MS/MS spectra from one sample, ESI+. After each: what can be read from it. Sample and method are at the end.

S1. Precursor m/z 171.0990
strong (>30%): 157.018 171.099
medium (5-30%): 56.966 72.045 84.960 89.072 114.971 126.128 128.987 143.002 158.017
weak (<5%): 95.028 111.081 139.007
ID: No formula scored well. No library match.

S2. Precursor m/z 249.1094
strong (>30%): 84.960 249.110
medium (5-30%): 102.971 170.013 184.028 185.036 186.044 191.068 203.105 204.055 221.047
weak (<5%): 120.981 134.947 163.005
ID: Ion formula probably C12H18NaO4+. The call may need more than this one scan. Much of the strong signal is not assigned to this ion.

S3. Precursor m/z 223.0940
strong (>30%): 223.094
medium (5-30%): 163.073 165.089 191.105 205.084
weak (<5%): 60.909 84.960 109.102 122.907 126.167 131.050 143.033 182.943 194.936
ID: Ion formula probably C10H16NaO4+. Confidence 0.83.
Fragment ions: 223.094 precursor | 205.084 C10H14NaO3+ (H2O lost) | 165.089 C8H14NaO2+ (C2H2O2 lost) | 163.073 C8H12NaO2+ (C2H4O2 lost) | 143.033 C4H8NaO4+ (C6H8 lost) | 131.050 C9H7O+ (CH9NaO3 lost) | 109.102 C8H13+

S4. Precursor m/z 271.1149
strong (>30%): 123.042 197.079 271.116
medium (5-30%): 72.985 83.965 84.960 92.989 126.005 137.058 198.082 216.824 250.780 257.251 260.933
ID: Ion formula probably C11H20NaO6+. The call may need more than this one scan.

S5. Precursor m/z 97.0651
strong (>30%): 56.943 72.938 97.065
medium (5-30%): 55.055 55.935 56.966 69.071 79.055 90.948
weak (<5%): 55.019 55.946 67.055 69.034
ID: Losses from the precursor: H2O to 79.055, CO to 69.071. By mass alone: 79.055 C6H7+. No formula scored well. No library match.

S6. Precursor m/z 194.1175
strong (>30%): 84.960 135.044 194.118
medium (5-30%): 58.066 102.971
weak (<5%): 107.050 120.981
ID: [M]+ of C11H16NO2; best candidate, uncertain: (4-carboxyphenyl)methyl-trimethylazanium, C[N+](C)(C)Cc1ccc(C(=O)O)cc1. Confidence 0.53.
Ranked candidates for C11H16NO2 [M]+: (4-carboxyphenyl)methyl-trimethylazanium, C[N+](C)(C)Cc1ccc(C(=O)O)cc1 53% | (3-carboxyphenyl)methyl-trimethylazanium, C[N+](C)(C)Cc1cccc(C(=O)O)c1 5% | not listed 42%
Fragment ions: 194.118 precursor | 135.044 C8H7O2+ (C3H9N lost) | 107.050 C7H7O+ (C4H9NO lost) | 58.066 C3H8N+

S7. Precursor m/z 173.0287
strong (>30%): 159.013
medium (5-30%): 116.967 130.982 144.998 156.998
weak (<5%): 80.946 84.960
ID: Reads as magnesium adduct ion (MgC4H6N4ONa+). Confidence 0.83.

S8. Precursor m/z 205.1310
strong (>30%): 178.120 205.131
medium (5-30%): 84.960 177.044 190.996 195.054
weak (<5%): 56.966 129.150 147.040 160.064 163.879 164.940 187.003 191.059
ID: Ion formula probably C10H18N2NaO+. Confidence 0.68.
Fragment ions: 205.131 precursor | 178.120 C9H17NNaO+ (HCN lost)

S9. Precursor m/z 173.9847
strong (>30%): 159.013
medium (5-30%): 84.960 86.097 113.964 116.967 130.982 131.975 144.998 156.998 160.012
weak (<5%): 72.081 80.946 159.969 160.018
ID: Reads as inorganic or metal-containing ion. Confidence 0.80.

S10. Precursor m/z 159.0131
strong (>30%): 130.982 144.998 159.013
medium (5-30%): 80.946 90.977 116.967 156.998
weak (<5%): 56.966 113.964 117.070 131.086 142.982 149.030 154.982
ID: Reads as inorganic or metal-containing ion. Confidence 0.80.

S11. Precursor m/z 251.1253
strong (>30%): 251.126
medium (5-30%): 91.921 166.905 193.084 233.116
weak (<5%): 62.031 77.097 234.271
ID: Ion formula probably C12H20NaO4+.

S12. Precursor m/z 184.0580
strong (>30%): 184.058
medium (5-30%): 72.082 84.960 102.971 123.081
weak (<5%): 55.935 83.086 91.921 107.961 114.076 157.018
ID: No formula scored well. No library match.

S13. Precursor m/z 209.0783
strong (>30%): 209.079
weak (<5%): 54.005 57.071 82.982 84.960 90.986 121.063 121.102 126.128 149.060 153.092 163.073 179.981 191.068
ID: Ion formula probably C9H14NaO4+. Confidence 0.74.
Fragment ions: 209.079 precursor | 191.068 C9H12NaO3+ (H2O lost) | 163.073 C8H12NaO2+ (CH2O2 lost) | 149.060 C9H9O2+ (H5NaO2 lost) | 121.063 C6H10NaO+ (C3H4O3 lost) | 57.071 C4H9+

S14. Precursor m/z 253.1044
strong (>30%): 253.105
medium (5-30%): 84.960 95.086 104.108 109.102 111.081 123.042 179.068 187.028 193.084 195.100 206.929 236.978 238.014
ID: Ion formula probably C11H18NaO5+. The call may need more than this one scan. Confidence 0.77.
Fragment ions: 253.105 precursor | 195.100 C9H16NaO3+ (C2H2O2 lost) | 193.084 C9H14NaO3+ (C2H4O2 lost) | 179.068 C8H12NaO3+ (C3H6O2 lost) | 123.042 C5H8NaO2+ | 111.081 C7H11O+ | 109.102 C8H13+ | 95.086 C7H11+

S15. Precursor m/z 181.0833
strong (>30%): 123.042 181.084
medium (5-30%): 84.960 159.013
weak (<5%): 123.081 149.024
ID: Ion formula probably C8H14NaO3+. Confidence 0.87.
Ranked candidates for C8H14O3 [M+Na]+: 1-hydroxypropyl 2-methylbut-2-enoate, CC=C(C)C(=O)OC(O)CC 27% | 4-hydroxy-4-methylheptane-2,6-dione, CC(=O)CC(C)(O)CC(C)=O 9% | 1-hydroxypropyl 3-methylbut-2-enoate, CCC(O)OC(=O)C=C(C)C 7% | 6-hydroxy-6-methylheptane-2,4-dione, CC(=O)CC(=O)CC(C)(C)O 6% | not listed 51%
Fragment ions: 181.084 precursor | 123.042 C5H8NaO2+ (C3H6O lost)

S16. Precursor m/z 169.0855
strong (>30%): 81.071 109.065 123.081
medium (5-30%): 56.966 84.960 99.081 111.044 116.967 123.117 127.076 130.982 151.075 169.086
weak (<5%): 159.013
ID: Ion C9H13O3+, likely [M+H]+ of C9H12O3; structure open. Confidence 0.90.
Ranked candidates for C9H12O3 [M+H]+: 3-methyl-2-(3-oxobutyl)-2H-furan-5-one, CC(=O)CCC1OC(=O)C=C1C 18% | 3,5-dimethyl-5-(2-oxopropyl)furan-2-one, CC(=O)CC1(C)C=C(C)C(=O)O1 14% | CC(=O)CCC1=C(C)COC1=O (in silico) 7% | CC(=O)CC1OC(=O)C(C)=C1C (in silico) 3% | not listed 58%
Fragment ions: 169.086 precursor | 151.075 C9H11O2+ (H2O lost) | 127.076 C7H11O2+ (C2H2O lost) | 123.081 C8H11O+ (CH2O2 lost) | 111.044 C6H7O2+ (C3H6O lost) | 109.065 C7H9O+ (C2H4O2 lost) | 99.081 C6H11O+ (C3H2O2 lost) | 81.071 C6H9+ (C3H4O3 lost)

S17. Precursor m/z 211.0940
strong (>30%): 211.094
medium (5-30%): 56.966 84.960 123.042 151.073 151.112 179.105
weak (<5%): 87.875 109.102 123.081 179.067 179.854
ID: Ion C9H16NaO4+, likely [M+Na]+ of C9H16O4; structure open.

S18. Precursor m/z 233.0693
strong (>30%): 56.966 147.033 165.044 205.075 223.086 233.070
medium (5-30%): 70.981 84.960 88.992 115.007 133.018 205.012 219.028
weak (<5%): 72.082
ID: Reads as calcium adduct ion (CaC8H17O5+). Confidence 0.61.

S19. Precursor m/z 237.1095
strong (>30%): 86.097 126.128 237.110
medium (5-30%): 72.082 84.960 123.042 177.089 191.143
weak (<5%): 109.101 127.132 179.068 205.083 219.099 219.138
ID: Losses from the precursor: C2H4O2 to 177.089. By mass alone: 109.101 C8H13+. No formula scored well. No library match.

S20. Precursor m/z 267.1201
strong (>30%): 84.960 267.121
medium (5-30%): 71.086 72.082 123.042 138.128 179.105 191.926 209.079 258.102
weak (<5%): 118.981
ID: The ion is C12H20NaO5+. This scan alone may not settle the call.

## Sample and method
Instrument: Q Exactive
Study design: A plate of chemical standards run on a Q Exactive to build reference MS/MS spectra for the GNPS library using the MSMS-Chooser workflow. Each well holds a different standard, so there is no experimental comparison.
Preparation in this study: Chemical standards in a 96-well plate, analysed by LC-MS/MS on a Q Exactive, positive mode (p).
Run type: standard
Method: Q Exactive, positive mode, LC-MS/MS
Project: MSMS-Chooser - GNPS00006
MassIVE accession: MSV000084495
